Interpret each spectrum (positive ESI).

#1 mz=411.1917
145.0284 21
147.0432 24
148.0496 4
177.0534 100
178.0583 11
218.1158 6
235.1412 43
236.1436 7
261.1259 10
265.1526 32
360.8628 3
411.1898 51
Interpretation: Likely COc1cc(C=CC(=O)NCCCCNC(=O)C=Cc2ccc(O)cc2)ccc1O (C23H26N2O5, [M+H]+). Class: Cinnamic acids and derivatives. (p = 0.70). Eluted at 3.4 min.
Possible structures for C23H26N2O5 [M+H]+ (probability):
- COc1cc(C=CC(=O)NCCCCNC(=O)C=Cc2ccc(O)cc2)ccc1O 70%
- Coumaroyl feruloylputrescine, COc1cc(C=CC(=O)N(CCCCN)C(=O)C=Cc2ccc(O)cc2)ccc1O 4%
- something else 26%
Annotated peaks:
- 145.0284: C9H5O2+
- 147.0432: C9H7O2+ coumaroyl acylium
- 177.0534: C10H9O3+ feruloyl acylium
- 261.1259: C19H17O+
- 411.1898: precursor

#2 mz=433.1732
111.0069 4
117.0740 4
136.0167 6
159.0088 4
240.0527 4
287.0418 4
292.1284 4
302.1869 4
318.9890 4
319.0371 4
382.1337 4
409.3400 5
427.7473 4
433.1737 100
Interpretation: C23H26N2NaO5+; most likely C23H26N2O5 as [M+Na]+. No structure assigned. Another ion of the same compound would help confirm this. (p = 0.85). Eluted at 3.4 min.
Annotated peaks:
- 111.0069: C5H3O3+
- 287.0418: C15H8N2NaO3+
- 302.1869: C20H25NNa+
- 433.1737: precursor

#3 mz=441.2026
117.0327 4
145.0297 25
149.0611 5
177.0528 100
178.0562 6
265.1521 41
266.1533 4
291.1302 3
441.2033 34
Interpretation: C24H28N2O6, seen as [M+H]+; assigned to Diferuloyl putrescine, COc1cc(C=CC(=O)NCCCCNC(=O)C=Cc2ccc(O)c(OC)c2)ccc1O. Some main peaks are unassigned, so the spectrum may be mixed. Eluted at 3.4 min.

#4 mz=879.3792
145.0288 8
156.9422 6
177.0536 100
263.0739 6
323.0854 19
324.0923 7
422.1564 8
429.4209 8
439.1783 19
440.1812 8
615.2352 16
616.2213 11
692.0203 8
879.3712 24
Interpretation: Ion formula probably C48H55N4O12+. This scan alone may not settle the call. (p = 0.72). Eluted at 3.8 min.
Annotated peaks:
- 145.0288: C9H5O2+
- 263.0739: C5H15N2O10+
- 324.0923: C11H18NO10+
- 879.3712: precursor

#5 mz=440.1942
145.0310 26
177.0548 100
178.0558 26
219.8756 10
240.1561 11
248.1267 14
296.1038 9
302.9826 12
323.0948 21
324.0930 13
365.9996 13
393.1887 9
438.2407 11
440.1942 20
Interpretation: Ion formula probably C21H30NO9+. This scan alone may not settle the call. Eluted at 3.8 min.

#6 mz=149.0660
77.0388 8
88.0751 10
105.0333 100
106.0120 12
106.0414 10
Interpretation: Fragments with one fitting formula: 88.0751 C4H10NO+. No formula scored well. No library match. Eluted at 3.9 min.

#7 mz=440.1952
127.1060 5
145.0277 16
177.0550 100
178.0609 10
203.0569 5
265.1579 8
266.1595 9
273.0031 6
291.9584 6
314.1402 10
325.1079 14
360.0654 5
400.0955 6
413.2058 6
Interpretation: Ion formula probably C21H30NO9+. This scan alone may not settle the call. (p = 0.64). Eluted at 4.1 min.
Annotated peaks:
- 145.0277: C9H5O2+
- 177.0550: C10H9O3+
- 265.1579: C19H21O+
- 266.1595: C11H24NO6+
- 314.1402: C18H20NO4+
- 325.1079: C19H17O5+

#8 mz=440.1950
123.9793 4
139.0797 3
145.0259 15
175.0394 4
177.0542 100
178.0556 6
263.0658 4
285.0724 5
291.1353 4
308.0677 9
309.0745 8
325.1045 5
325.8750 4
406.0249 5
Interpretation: Ion formula probably C21H30NO9+. This scan alone may not settle the call. (p = 0.66). Eluted at 4.1 min.
Annotated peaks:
- 177.0542: C10H9O3+
- 309.0745: C18H13O5+

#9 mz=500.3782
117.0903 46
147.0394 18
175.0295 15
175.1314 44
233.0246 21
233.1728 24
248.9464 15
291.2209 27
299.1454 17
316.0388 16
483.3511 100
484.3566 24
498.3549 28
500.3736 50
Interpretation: Neutral losses: NH3 to 483.3511. No formula scored well. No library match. Eluted at 4.2 min.

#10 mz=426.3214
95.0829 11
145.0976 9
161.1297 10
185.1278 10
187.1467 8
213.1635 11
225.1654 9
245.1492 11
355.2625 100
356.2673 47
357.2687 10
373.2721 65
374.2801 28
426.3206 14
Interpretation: Tentatively cholic acid, CC(CCC(=O)O)C1CCC2C3C(O)CC4CC(O)CCC4(C)C3CC(O)C12C or a related isomer (C24H40O5, [M+NH4]+). Class: Steroids and steroid derivatives. (p = 0.58). Eluted at 4.5 min.
Possible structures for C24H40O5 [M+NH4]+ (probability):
- cholic acid, CC(CCC(=O)O)C1CCC2C3C(O)CC4CC(O)CCC4(C)C3CC(O)C12C 12%
- 1,3,12-Trihydroxycholan-24-oic acid, CC(CCC(=O)O)C1CCC2C3CCC4CC(O)CC(O)C4(C)C3CC(O)C12C 5%
- 1beta,3alpha,7alpha-Trihydroxy-5beta-cholan-24-oic Acid, CC(CCC(=O)O)C1CCC2C3C(O)CC4CC(O)CC(O)C4(C)C3CCC12C 4%
- CC(CCC(=O)O)C1C(O)CC2C3C(O)CC4CCCCC4(C)C3CC(O)C21C 3%
- something else 76%
Annotated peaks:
- 187.1467: C14H19+
- 213.1635: C16H21+
- 225.1654: C17H21+
- 355.2625: C24H35O2+ (loss of H9NO3)
- 373.2721: C24H37O3+ (loss of 2 H2O + NH3)
- 426.3206: precursor

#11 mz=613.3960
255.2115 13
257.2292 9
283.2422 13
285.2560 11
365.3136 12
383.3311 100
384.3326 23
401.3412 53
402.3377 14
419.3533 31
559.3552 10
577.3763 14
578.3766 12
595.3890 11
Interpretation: C33H57O10+; most likely C33H56O10 as [M+H]+. No structure assigned. Class: Steroids and steroid derivatives. (p = 0.73). Eluted at 4.6 min.
Annotated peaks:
- 255.2115: C19H27+
- 283.2422: C21H31+
- 285.2560: C21H33+
- 383.3311: C27H43O+
- 401.3412: C27H45O2+
- 419.3533: C27H47O3+
- 577.3763: C33H53O8+ (loss of 2 H2O)
- 595.3890: C33H55O9+ (loss of H2O)

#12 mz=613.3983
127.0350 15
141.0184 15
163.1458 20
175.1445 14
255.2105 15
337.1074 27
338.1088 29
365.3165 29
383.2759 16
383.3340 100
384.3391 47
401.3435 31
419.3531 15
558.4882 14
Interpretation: Ion formula probably C33H57O10+. This scan alone may not settle the call. Eluted at 4.6 min.

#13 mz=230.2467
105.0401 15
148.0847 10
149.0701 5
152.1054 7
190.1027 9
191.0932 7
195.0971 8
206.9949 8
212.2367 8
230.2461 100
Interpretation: Ion formula probably C14H32NO+. This scan alone may not settle the call. Eluted at 4.6 min.

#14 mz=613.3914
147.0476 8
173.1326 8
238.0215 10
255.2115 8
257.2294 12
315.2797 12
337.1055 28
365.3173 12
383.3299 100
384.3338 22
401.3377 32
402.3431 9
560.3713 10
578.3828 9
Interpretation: Ion formula probably C33H57O10+. This scan alone may not settle the call. Eluted at 4.6 min.

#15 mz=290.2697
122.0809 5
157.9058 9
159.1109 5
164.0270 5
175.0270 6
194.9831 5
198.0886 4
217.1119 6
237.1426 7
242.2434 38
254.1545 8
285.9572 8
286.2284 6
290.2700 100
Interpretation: Ion formula probably C16H36NO3+. This scan alone may not settle the call. Eluted at 4.7 min.

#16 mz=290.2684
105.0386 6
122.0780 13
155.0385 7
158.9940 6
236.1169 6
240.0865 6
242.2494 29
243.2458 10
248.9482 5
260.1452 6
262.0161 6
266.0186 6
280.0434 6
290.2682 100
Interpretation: Composition C16H36NO3+; not identified further. This scan alone may not settle the call. Eluted at 4.7 min.

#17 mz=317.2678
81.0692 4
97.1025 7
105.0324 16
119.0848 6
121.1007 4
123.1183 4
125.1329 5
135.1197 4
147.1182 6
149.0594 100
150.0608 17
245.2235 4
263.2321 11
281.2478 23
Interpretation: Ion formula probably C18H37O4+. Eluted at 4.7 min.

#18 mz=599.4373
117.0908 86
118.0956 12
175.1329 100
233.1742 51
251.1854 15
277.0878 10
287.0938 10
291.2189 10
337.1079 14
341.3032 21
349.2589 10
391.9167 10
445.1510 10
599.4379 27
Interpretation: Likely PPG (10), CC(O)COC(C)COC(C)COC(C)COC(C)COC(C)COC(C)COC(C)COC(C)COC(C)CO (C30H62O11, [M+H]+). (p = 0.72). Eluted at 4.9 min.
Possible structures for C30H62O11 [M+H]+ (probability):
- PPG (10), CC(O)COC(C)COC(C)COC(C)COC(C)COC(C)COC(C)COC(C)COC(C)COC(C)CO 72%
- CC(O)COC(C)COC(C)COC(C)COC(C)COCC(C)OCC(C)OCC(C)OCC(C)OCC(C)O 17%
- something else 11%
Annotated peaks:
- 117.0908: C6H13O2+
- 175.1329: C9H19O3+
- 233.1742: C12H25O4+
- 251.1854: C12H27O5+
- 291.2189: C15H31O5+
- 349.2589: C18H37O6+
- 599.4379: precursor

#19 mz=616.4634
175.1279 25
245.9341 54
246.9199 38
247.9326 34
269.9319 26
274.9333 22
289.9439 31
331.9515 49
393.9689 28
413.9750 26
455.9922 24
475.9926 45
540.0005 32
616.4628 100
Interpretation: Composition C30H66NO11+; not identified further. This scan alone may not settle the call. Some main peaks are unassigned, so the spectrum may be mixed. Eluted at 4.9 min.

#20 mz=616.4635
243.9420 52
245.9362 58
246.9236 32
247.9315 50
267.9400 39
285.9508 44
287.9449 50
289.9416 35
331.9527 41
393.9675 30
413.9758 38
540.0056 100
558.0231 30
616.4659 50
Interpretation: Ion formula probably C30H66NO11+. This scan alone may not settle the call. Some main peaks are unassigned, so the spectrum may be mixed. Eluted at 4.9 min.

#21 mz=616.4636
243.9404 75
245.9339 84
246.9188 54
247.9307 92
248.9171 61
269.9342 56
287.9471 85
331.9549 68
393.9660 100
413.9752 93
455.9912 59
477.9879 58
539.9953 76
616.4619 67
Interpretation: Ion formula probably C30H66NO11+. This scan alone may not settle the call. Some main peaks are unassigned, so the spectrum may be mixed. Eluted at 4.9 min.

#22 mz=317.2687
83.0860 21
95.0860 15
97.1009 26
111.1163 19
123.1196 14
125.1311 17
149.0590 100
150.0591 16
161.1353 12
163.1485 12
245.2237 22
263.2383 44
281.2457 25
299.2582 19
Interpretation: C18H37O4+; most likely C18H36O4 as [M+H]+. No structure assigned. Eluted at 4.9 min.

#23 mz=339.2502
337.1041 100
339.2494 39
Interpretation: Ion formula probably C18H36NaO4+. This scan alone may not settle the call. Some main peaks are unassigned, so the spectrum may be mixed. Eluted at 4.9 min.

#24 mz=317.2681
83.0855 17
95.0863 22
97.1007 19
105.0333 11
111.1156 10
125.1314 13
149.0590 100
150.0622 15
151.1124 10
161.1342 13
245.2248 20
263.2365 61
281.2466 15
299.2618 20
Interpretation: C18H37O4+; most likely C18H36O4 as [M+H]+. No structure assigned. (p = 0.90). Eluted at 4.9 min.
Possible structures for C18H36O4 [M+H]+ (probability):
- 9,10-Dihydroxystearic acid, CCCCCCCCC(O)C(O)CCCCCCCC(=O)O 15%
- 4,14-dihydroxy-octadecanoic acid, CCCCC(O)CCCCCCCCCC(O)CCC(=O)O 3%
- something else 82%
Annotated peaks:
- 83.0855: C6H11+
- 95.0863: C7H11+
- 97.1007: C7H13+
- 125.1314: C9H17+
- 151.1124: C10H15O+
- 245.2248: C18H29+ (loss of H8O4)
- 263.2365: C18H31O+ (loss of 3 H2O)
- 281.2466: C18H33O2+ (loss of 2 H2O)

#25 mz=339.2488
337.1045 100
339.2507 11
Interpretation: Ion formula probably C18H36NaO4+. This scan alone may not settle the call. Some main peaks are unassigned, so the spectrum may be mixed. Eluted at 4.9 min.

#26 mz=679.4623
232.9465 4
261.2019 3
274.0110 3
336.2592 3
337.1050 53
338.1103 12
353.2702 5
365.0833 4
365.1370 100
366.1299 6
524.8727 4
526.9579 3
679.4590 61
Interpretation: Ion formula probably C33H68NaO12+. Another ion of the same compound would help confirm this. Eluted at 5.1 min.

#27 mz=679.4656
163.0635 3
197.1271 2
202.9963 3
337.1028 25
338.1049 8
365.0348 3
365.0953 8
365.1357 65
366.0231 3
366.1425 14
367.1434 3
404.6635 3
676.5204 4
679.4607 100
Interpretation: Ion formula probably C33H68NaO12+. Another ion of the same compound would help confirm this. Eluted at 5.1 min.

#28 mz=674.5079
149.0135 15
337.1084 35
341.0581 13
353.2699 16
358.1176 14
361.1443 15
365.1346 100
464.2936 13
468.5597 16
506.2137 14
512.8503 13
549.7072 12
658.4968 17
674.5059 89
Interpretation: Ion formula probably C33H72NO12+. This scan alone may not settle the call. Eluted at 5.1 min.

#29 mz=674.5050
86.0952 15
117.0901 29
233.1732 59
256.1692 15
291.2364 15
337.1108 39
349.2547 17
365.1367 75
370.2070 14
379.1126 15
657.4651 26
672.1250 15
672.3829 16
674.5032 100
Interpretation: Ion formula probably C33H72NO12+. This scan alone may not settle the call. Eluted at 5.1 min.

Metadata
Species: Homo sapiens
Instrument: impact
Study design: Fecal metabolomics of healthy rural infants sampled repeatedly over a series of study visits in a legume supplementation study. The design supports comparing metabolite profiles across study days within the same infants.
Run details: method: C18 reverse phase, ESI positive, Maxis Impact HD; time: day 12; material: feces; clinical group: healthy; extract: ethanol-water (9:1)
Data set: Malawi Legume Study
